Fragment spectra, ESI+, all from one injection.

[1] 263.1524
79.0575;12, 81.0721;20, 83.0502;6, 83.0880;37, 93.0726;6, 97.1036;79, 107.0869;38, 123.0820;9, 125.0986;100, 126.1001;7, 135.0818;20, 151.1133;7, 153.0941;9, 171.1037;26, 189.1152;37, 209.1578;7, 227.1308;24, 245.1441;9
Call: Mass differences fit 2 H2O to 227.1308, C6H12O6 to 83.0880. Tentative composition C12H23O6+. This scan alone may not settle the call. Some main peaks are unassigned, so the spectrum may be mixed. Retention time: 3.4 min.

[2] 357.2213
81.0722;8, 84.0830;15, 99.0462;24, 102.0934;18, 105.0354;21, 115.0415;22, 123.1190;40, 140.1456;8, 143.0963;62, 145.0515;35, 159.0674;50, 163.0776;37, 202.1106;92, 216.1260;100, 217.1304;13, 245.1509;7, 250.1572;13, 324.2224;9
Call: Probably not a sample metabolite as such: magnesium adduct ion, MgC17H34N2O2Cl+. Confidence 0.51. Retention time: 3.5 min.

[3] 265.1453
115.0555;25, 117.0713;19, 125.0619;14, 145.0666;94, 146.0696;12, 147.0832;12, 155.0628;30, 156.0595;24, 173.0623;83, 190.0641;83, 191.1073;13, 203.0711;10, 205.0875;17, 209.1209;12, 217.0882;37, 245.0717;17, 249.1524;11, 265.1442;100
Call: Tentative composition C15H21O4+. This scan alone may not settle the call. Confidence 0.71. Retention time: 3.5 min.

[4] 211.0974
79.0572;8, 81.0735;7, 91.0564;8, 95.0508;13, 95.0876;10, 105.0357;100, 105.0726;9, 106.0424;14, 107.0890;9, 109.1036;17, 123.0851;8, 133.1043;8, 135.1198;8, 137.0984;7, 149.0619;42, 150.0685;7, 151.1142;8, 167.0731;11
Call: Likely formula C11H14O4 ([M+H]+, ion C11H15O4+). Some main peaks are unassigned, so the spectrum may be mixed. Retention time: 3.5 min.

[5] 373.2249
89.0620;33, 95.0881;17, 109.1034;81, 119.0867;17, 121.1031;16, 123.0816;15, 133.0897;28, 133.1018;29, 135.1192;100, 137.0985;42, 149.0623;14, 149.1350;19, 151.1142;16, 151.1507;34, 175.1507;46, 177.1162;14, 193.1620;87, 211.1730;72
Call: Mass differences fit C6H10O5 to 211.1730, C6H12O6 to 193.1620. Tentative composition C19H33O7+. This scan alone may not settle the call. Some main peaks are unassigned, so the spectrum may be mixed. Retention time: 3.6 min.

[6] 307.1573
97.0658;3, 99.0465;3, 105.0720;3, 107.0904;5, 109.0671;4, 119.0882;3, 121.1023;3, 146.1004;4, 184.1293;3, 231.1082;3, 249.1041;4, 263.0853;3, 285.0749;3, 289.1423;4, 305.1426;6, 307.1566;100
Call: Tentative composition C17H23O5+. This scan alone may not settle the call. Retention time: 3.6 min.

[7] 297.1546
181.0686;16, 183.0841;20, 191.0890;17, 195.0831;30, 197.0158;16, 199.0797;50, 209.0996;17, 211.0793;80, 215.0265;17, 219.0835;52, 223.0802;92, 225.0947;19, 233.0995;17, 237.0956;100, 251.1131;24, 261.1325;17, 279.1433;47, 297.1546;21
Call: Likely metal adduct ion. Confidence 0.77. Retention time: 3.8 min.

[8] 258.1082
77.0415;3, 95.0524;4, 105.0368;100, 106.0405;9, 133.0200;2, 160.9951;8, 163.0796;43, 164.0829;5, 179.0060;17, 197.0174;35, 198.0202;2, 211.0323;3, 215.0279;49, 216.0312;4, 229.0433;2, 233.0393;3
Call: Probably not a sample metabolite as such: calcium adduct ion, CaC10H20NO4+. Confidence 0.52. Retention time: 4.5 min.

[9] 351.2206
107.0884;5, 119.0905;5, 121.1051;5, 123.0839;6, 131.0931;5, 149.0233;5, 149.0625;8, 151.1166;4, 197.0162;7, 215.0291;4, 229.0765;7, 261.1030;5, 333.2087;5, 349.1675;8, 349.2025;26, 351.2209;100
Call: Mass differences fit H2O to 333.2087. Tentative composition C20H31O5+. This scan alone may not settle the call. Retention time: 5.0 min.

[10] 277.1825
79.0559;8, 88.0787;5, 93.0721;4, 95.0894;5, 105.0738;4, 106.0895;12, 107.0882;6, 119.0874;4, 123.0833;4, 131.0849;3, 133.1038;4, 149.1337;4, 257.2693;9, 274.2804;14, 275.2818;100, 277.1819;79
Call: Tentative composition C17H25O3+. This scan alone may not settle the call. Some main peaks are unassigned, so the spectrum may be mixed. Retention time: 5.3 min.

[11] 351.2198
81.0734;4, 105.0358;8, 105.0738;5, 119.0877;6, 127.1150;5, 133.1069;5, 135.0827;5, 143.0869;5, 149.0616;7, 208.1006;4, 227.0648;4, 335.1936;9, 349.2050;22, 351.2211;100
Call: Tentative composition C20H31O5+. This scan alone may not settle the call. Retention time: 5.5 min.

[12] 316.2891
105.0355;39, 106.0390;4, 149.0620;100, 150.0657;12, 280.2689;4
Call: Tentative composition C18H38NO3+. Some main peaks are unassigned, so the spectrum may be mixed. Retention time: 5.5 min.

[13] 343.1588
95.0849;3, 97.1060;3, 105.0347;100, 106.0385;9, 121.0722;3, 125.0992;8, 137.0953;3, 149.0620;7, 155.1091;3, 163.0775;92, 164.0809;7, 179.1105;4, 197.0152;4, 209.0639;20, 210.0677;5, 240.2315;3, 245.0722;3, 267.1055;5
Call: Tentatively Di(propylene glycol) dibenzoate, CC(COCC(C)OC(=O)c1ccccc1)OC(=O)c1ccccc1 (C20H22O5, [M+H]+). Likely class: Benzene and substituted derivatives. Confidence 0.58. Retention time: 5.6 min.
Ranked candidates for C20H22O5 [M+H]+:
  Di(propylene glycol) dibenzoate, CC(COCC(C)OC(=O)c1ccccc1)OC(=O)c1ccccc1 0.58
  2-(2-benzoyloxypropoxy)propyl benzoate, CC(COC(=O)c1ccccc1)OCC(C)OC(=O)c1ccccc1 0.11
  3-(3-benzoyloxypropoxy)propyl benzoate, O=C(OCCCOCCCOC(=O)c1ccccc1)c1ccccc1 0.10
  2-(1-benzoyloxypropan-2-yloxy)propyl benzoate, CC(COC(=O)c1ccccc1)OC(C)COC(=O)c1ccccc1 0.09
  other 0.12

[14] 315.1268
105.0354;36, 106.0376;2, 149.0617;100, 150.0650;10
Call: Tentatively Diethylene glycol dibenzoate, O=C(OCCOCCOC(=O)c1ccccc1)c1ccccc1 (C18H18O5, [M+H]+). Confidence 0.56. Retention time: 5.6 min.
Ranked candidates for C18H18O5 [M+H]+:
  Diethylene glycol dibenzoate, O=C(OCCOCCOC(=O)c1ccccc1)c1ccccc1 0.56
  other 0.44

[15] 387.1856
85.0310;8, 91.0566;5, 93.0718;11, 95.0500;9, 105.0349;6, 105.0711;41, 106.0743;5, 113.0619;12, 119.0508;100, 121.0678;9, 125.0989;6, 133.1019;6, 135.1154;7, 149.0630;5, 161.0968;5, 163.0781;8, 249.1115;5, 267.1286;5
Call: Likely formula C22H26O6 ([M+H]+, ion C22H27O6+). This scan alone may not settle the call. Confidence 0.73. Retention time: 5.6 min.
Ranked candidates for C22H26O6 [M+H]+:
  Cc1ccc(C2OC3COC(c4ccc(C)cc4)OC3C(C(O)CO)O2)cc1 0.37
  Cc1ccc(C2OCC(C3OC(c4ccc(C)cc4)OC3C(O)CO)O2)cc1 0.04
  Cc1ccc(C2OCC(C(O)C(O)C3COC(c4ccc(C)cc4)O3)O2)cc1 0.03
  other 0.56

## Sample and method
Species: Homo sapiens
Mass spectrometer: maXis
Study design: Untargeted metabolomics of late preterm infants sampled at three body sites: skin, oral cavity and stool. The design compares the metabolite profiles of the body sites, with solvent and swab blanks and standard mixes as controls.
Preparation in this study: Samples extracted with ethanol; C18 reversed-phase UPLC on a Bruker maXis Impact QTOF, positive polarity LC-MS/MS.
Method: C18 RP-UPLC maXis Impact positive mode
Material: oral cavity swab
Clinical group: healthy late preterm infant
